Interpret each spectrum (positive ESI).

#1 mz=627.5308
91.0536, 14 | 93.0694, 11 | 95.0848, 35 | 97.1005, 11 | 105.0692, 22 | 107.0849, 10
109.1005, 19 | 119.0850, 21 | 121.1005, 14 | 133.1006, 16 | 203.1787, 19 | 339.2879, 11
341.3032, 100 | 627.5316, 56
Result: By mass alone: 133.1006 C10H13+, 121.1005 C9H13+, 119.0850 C9H11+, 109.1005 C8H13+, 107.0849 C8H11+, 105.0692 C8H9+, 97.1005 C7H13+, 95.0848 C7H11+, 93.0694 C7H9+, 91.0536 C7H7+. No confident formula. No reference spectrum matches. Retention time: 2318 s.

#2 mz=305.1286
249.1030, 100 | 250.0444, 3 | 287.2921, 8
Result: No confident formula. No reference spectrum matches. Retention time: 2156 s.

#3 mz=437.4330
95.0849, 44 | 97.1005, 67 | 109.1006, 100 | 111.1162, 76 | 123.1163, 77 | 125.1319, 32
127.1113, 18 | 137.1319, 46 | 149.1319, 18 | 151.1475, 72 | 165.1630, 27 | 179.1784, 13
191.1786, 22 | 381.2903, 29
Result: By mass alone: 165.1630 C12H21+, 151.1475 C11H19+, 149.1319 C11H17+, 137.1319 C10H17+, 125.1319 C9H17+, 123.1163 C9H15+, 111.1162 C8H15+, 109.1006 C8H13+, 97.1005 C7H13+, 95.0849 C7H11+. No confident formula. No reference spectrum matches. Retention time: 2426 s.

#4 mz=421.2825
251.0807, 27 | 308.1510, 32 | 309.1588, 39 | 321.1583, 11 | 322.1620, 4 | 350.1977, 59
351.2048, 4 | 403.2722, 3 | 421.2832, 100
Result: No confident formula. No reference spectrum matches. Retention time: 2460 s.

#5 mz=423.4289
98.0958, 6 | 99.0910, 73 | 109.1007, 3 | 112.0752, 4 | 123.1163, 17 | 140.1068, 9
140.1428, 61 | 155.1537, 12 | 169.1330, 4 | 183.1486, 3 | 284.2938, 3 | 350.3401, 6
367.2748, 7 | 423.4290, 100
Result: By mass alone: 155.1537 C9H19N2+, 140.1428 C9H18N+, 140.1068 C8H14NO+, 123.1163 C9H15+, 99.0910 C5H11N2+, 98.0958 C6H12N+. No confident formula. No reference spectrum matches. Retention time: 2188 s.

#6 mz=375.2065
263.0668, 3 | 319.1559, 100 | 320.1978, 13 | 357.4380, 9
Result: No confident formula. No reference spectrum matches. Retention time: 2511 s.

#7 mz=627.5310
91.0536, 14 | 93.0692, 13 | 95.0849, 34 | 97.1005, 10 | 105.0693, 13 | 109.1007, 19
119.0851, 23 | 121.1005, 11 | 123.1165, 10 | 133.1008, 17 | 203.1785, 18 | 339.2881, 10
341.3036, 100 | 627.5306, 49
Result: By mass alone: 133.1008 C10H13+, 123.1165 C9H15+, 121.1005 C9H13+, 119.0851 C9H11+, 109.1007 C8H13+, 105.0693 C8H9+, 97.1005 C7H13+, 95.0849 C7H11+, 93.0692 C7H9+, 91.0536 C7H7+. No confident formula. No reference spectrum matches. Retention time: 2246 s.

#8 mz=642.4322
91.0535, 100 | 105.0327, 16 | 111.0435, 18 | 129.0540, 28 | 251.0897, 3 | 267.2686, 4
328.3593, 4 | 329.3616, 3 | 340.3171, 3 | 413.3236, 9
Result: By mass alone: 91.0535 C7H7+. Commonly read as 91.0535 (benzyl or tropylium), though other structures fit. No confident formula. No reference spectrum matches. Retention time: 2499 s.

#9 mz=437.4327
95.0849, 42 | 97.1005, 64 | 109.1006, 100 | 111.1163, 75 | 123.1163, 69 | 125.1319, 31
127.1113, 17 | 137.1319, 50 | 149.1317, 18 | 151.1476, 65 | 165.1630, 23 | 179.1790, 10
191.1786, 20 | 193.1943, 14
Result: By mass alone: 165.1630 C12H21+, 151.1476 C11H19+, 149.1317 C11H17+, 137.1319 C10H17+, 125.1319 C9H17+, 123.1163 C9H15+, 111.1163 C8H15+, 109.1006 C8H13+, 97.1005 C7H13+, 95.0849 C7H11+. No confident formula. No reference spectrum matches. Retention time: 2200 s.

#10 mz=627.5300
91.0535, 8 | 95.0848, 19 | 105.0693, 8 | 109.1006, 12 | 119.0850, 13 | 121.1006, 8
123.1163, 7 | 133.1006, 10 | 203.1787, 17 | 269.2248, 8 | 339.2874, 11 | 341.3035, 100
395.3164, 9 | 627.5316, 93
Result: By mass alone: 133.1006 C10H13+, 123.1163 C9H15+, 121.1006 C9H13+, 119.0850 C9H11+, 109.1006 C8H13+, 105.0693 C8H9+, 95.0848 C7H11+, 91.0535 C7H7+. No confident formula. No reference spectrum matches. Retention time: 2122 s.

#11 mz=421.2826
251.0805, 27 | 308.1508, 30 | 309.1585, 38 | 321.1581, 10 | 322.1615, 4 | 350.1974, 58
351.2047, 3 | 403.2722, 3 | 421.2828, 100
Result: No confident formula. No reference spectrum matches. Retention time: 2522 s.

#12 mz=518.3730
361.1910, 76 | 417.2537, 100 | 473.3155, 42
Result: No confident formula. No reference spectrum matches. Retention time: 2220 s.

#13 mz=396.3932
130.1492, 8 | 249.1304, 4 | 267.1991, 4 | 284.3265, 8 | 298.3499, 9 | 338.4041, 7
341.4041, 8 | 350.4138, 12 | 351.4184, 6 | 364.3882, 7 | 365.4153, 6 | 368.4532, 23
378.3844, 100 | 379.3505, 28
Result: No confident formula. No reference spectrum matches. Retention time: 2339 s.

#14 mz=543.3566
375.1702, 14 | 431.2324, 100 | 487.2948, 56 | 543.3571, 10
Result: No confident formula. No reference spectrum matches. Retention time: 2346 s.

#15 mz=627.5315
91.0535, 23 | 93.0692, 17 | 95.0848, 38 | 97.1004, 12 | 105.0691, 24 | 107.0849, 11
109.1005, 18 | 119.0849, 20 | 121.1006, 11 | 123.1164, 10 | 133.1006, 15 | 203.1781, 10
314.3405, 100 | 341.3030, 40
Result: By mass alone: 133.1006 C10H13+, 123.1164 C9H15+, 121.1006 C9H13+, 119.0849 C9H11+, 109.1005 C8H13+, 107.0849 C8H11+, 105.0691 C8H9+, 97.1004 C7H13+, 95.0848 C7H11+, 93.0692 C7H9+, 91.0535 C7H7+. Commonly read as 91.0535 (benzyl or tropylium), though other structures fit. No confident formula. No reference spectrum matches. Retention time: 2381 s.

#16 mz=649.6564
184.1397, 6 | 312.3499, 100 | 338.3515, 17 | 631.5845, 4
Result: No confident formula. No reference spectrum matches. Retention time: 2251 s.

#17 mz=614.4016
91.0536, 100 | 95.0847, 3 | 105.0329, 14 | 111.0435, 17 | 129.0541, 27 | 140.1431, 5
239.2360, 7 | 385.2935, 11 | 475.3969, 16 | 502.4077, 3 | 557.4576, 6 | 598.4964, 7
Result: By mass alone: 91.0536 C7H7+. Commonly read as 91.0536 (benzyl or tropylium), though other structures fit. No confident formula. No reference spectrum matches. Retention time: 2165 s.

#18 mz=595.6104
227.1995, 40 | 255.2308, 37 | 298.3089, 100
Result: Possibly a dimer of the ion at 298.3089. No confident formula. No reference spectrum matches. Retention time: 2160 s.

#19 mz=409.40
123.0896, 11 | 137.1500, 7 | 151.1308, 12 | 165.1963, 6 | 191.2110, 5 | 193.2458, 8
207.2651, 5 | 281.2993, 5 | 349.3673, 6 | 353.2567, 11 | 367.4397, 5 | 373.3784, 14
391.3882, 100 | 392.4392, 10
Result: No confident formula. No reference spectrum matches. Retention time: 2104 s.

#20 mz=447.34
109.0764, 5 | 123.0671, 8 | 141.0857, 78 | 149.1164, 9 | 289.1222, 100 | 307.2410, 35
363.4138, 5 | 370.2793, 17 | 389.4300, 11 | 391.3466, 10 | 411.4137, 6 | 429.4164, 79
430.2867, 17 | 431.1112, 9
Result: By mass alone: 149.1164 C7H17O3+, 109.0764 C6H9N2+. No confident formula. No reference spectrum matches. Retention time: 2111 s.

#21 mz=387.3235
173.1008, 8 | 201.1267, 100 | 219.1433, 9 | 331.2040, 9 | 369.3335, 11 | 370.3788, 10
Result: No confident formula. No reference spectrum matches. Retention time: 2303 s.

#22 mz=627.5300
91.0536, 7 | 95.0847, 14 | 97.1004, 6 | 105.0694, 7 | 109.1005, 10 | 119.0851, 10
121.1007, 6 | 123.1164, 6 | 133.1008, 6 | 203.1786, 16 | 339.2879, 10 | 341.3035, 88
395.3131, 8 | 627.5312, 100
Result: By mass alone: 133.1008 C10H13+, 123.1164 C9H15+, 121.1007 C9H13+, 119.0851 C9H11+, 109.1005 C8H13+, 105.0694 C8H9+, 97.1004 C7H13+, 95.0847 C7H11+, 91.0536 C7H7+. No confident formula. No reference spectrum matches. Retention time: 2186 s.

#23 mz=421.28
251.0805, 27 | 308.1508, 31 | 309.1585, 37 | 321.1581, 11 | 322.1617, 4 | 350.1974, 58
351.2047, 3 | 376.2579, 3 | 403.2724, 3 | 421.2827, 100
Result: No confident formula. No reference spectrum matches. Retention time: 2401 s.

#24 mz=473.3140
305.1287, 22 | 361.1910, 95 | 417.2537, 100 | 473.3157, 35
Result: No confident formula. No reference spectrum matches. Retention time: 2342 s.

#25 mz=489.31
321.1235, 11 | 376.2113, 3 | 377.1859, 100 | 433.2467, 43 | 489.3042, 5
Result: No confident formula. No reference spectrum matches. Retention time: 2339 s.

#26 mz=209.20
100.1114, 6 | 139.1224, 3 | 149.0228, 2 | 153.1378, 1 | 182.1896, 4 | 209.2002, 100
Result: By mass alone: 153.1378 C9H17N2+, 139.1224 C8H15N2+, 100.1114 C6H14N+. No confident formula. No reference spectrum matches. Retention time: 2534 s.

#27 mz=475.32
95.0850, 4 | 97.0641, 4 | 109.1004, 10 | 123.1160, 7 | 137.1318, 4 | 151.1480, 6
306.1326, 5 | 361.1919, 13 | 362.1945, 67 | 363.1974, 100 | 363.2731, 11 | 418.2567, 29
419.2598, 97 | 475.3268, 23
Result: By mass alone: 151.1480 C11H19+, 123.1160 C9H15+, 109.1004 C8H13+. No confident formula. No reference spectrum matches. Retention time: 2100 s.

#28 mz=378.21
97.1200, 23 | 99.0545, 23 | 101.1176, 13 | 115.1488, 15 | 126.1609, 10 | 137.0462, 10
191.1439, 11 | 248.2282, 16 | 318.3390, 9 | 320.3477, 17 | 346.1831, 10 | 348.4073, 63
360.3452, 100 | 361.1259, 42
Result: By mass alone: 99.0545 C4H7N2O+. No confident formula. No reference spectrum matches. Retention time: 2421 s.

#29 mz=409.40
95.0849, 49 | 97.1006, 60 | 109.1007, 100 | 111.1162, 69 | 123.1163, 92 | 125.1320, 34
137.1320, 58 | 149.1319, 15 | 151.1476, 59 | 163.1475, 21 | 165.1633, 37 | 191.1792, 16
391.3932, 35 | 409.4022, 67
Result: By mass alone: 165.1633 C12H21+, 163.1475 C12H19+, 151.1476 C11H19+, 149.1319 C11H17+, 137.1320 C10H17+, 125.1320 C9H17+, 123.1163 C9H15+, 111.1162 C8H15+, 109.1007 C8H13+, 97.1006 C7H13+, 95.0849 C7H11+. No confident formula. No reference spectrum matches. Retention time: 2170 s.

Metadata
Sample origin: Homo sapiens
Mass spectrometer: LTQ Orbitrap Velos
Extract: MPLEx chloroform phase (lipids)
Material: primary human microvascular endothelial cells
Time: 0 h
Method: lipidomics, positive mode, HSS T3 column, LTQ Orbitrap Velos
Treatment: icMERS-CoV infection
Data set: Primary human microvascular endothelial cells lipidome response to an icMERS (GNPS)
Keywords: omics, lipidomics, MERS-CoV
